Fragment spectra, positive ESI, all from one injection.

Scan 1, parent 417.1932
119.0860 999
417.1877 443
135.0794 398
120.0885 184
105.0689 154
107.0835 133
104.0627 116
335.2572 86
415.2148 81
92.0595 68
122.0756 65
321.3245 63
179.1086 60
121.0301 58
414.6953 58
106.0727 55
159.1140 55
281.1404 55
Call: Tentative composition C23H29O7+. A better scan would help confirm this. (p = 0.79). RT = 5.2 min

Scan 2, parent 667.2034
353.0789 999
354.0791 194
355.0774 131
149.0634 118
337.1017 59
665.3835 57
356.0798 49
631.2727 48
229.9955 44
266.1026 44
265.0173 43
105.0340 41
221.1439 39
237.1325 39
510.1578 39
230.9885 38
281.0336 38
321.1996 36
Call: Tentative composition C32H36NaO14+. A better scan would help confirm this. (p = 0.74). RT = 5.4 min

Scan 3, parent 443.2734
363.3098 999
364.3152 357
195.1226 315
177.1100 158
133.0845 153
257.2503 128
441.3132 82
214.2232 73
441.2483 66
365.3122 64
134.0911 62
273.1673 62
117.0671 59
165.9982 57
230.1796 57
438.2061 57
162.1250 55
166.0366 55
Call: Tentatively CCCCCCCCCCCCOCCOCCOCCOCCOP(=O)(O)O or a related isomer (C20H43O8P, [M+H]+). A better scan would help confirm this. (p = 0.57). RT = 6.3 min.
Ranked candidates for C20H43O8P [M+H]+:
  CCCCCCCCCCCCOCCOCCOCCOCCOP(=O)(O)O: 0.57
  none of these: 0.43

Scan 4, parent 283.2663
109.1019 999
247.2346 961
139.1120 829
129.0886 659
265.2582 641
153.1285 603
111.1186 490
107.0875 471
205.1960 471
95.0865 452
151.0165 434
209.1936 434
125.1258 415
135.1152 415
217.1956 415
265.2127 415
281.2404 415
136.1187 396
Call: Fragment formulas: 139.1120 C9H15O+, 109.1019 C8H13+. Tentative composition C18H35O2+. Some main peaks are unassigned, so the spectrum may be mixed. RT = 6.4 min

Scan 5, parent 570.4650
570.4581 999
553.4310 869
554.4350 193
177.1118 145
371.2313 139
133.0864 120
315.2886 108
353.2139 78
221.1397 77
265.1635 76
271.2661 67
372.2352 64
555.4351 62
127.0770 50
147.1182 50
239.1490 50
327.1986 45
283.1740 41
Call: Tentative composition C29H64NO9+. (p = 0.62). RT = 6.6 min.
Ranked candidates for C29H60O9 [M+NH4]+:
  CCCCCCCCCCCCCOCCOCCOCCOCCOCCOCCOCCOCCO: 0.28
  CC(C)CCCCCCCCCCOCCOCCOCCOCCOCCOCCOCCOCCO: 0.04
  none of these: 0.68

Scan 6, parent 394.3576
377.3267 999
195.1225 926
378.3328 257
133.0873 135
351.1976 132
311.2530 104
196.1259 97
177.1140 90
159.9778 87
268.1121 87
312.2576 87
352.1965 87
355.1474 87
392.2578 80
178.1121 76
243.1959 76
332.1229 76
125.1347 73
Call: Neutral losses: NH3 to 377.3267. Fragment formulas: 377.3267 C21H45O5+, 195.1225 C8H19O5+. Ion C21H48NO5+, likely [M+NH4]+ of C21H44O5; structure open. (p = 0.73). RT = 6.6 min.
Ranked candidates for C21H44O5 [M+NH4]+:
  2-[2-[2-(2-tridecoxyethoxy)ethoxy]ethoxy]ethanol, CCCCCCCCCCCCCOCCOCCOCCOCCO: 0.10
  none of these: 0.90

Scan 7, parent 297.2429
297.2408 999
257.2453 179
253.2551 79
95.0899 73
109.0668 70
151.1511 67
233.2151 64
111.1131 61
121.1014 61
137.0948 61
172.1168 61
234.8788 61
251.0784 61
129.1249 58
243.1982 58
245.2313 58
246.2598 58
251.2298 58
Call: Assigned ions: 137.0948 C9H13O+, 121.1014 C9H13+. Tentative composition C18H33O3+. RT = 6.7 min

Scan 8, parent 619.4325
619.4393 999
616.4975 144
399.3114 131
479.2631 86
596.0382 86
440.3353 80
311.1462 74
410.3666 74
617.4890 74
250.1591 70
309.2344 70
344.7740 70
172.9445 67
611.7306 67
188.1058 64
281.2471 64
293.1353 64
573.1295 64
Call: Composition C31H64NaO10+; not identified further. Another ion of the same compound would help confirm this. RT = 6.8 min

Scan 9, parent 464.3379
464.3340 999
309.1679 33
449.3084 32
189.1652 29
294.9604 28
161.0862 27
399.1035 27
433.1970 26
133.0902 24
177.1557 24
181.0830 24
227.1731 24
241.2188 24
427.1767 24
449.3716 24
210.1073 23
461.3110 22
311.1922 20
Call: Tentative composition C25H47NNaO5+. Another ion of the same compound would help confirm this. RT = 7.2 min

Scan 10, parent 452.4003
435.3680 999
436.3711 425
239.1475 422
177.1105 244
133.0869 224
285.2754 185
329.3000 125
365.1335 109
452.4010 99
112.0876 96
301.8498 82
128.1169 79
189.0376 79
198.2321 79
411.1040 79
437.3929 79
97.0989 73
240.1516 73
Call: Tentatively CCCCCCCCCCCCCCOCCOCCOCCOCCOCCO or a related isomer (C24H50O6, [M+NH4]+). Likely class: Organooxygen compounds. (p = 0.53). RT = 7.3 min.
Ranked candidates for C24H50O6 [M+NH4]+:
  CCCCCCCCCCCCCCOCCOCCOCCOCCOCCO: 0.53
  none of these: 0.47

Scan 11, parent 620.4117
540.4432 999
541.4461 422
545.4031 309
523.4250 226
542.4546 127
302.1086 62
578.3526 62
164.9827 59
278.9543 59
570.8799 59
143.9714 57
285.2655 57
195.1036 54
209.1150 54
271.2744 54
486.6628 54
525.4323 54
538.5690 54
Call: Tentative composition C30H63KNO9+. Another ion of the same compound would help confirm this. RT = 7.5 min

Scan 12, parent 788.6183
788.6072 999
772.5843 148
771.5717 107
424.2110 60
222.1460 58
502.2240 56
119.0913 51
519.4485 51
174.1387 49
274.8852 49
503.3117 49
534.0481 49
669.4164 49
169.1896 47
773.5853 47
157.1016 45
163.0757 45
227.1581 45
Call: Tentative composition C44H87NO8P+. A better scan would help confirm this. RT = 7.8 min

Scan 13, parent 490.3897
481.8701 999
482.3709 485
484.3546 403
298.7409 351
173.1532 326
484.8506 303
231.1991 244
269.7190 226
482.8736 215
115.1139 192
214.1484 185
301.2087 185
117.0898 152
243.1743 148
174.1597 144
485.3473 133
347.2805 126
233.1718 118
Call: Tentative composition C30H52NO4+. A better scan would help confirm this. Some main peaks are unassigned, so the spectrum may be mixed. RT = 8.0 min

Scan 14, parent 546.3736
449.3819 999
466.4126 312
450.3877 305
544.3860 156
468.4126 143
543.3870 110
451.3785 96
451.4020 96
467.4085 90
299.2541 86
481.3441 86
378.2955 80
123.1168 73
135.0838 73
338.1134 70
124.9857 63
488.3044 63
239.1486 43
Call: Fragment formulas: 449.3819 C25H53O6+, 299.2541 C18H35O3+, 239.1486 C10H23O6+, 135.0838 C6H15OS+, 123.1168 C9H15+. Tentatively CCCCCCCCCCCCCCCOCCOCCOCCOCCOCCOS(=O)(=O)O or a related isomer (C25H52O9S, [M+NH4]+). RT = 8.1 min

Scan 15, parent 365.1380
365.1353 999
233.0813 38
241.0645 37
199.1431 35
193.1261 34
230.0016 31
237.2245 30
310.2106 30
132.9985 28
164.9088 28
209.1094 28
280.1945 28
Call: Tentative composition C20H22NaO5+. A better scan would help confirm this. RT = 8.8 min

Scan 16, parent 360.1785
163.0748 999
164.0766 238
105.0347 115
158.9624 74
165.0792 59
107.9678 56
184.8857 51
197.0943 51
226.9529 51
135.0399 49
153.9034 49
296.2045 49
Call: Likely Di(propylene glycol) dibenzoate, CC(COCC(C)OC(=O)c1ccccc1)OC(=O)c1ccccc1 or a close isomer (C20H22O5, [M+NH4]+). Likely class: Benzene and substituted derivatives. (p = 0.79). RT = 8.9 min.
Ranked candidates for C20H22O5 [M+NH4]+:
  Di(propylene glycol) dibenzoate, CC(COCC(C)OC(=O)c1ccccc1)OC(=O)c1ccccc1: 0.33
  2-(2-benzoyloxypropoxy)propyl benzoate, CC(COC(=O)c1ccccc1)OCC(C)OC(=O)c1ccccc1: 0.14
  2-(1-benzoyloxypropan-2-yloxy)propyl benzoate, CC(COC(=O)c1ccccc1)OC(C)COC(=O)c1ccccc1: 0.06
  3-(3-benzoyloxypropoxy)propyl benzoate, O=C(OCCCOCCCOC(=O)c1ccccc1)c1ccccc1: 0.04
  none of these: 0.43

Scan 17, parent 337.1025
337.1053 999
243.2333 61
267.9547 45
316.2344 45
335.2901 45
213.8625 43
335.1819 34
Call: Tentative composition C18H18NaO5+. Another ion of the same compound would help confirm this. RT = 9.3 min

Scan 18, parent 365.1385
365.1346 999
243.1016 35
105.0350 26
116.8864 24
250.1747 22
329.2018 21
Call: Tentative composition C20H22NaO5+. A better scan would help confirm this. RT = 9.4 min

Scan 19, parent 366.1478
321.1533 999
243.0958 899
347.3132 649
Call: Tentative composition C16H25NNaO7+. Another ion of the same compound would help confirm this. (p = 0.69). RT = 9.5 min

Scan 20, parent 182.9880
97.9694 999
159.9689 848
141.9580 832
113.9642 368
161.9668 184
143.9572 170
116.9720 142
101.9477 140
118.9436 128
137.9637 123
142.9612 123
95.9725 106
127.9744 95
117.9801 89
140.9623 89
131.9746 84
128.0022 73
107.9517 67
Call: Reads as inorganic or metal-containing ion. (p = 0.80). RT = 10.0 min

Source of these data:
Sample origin: Homo sapiens
MS platform: maXis
Material: skin swab
Title: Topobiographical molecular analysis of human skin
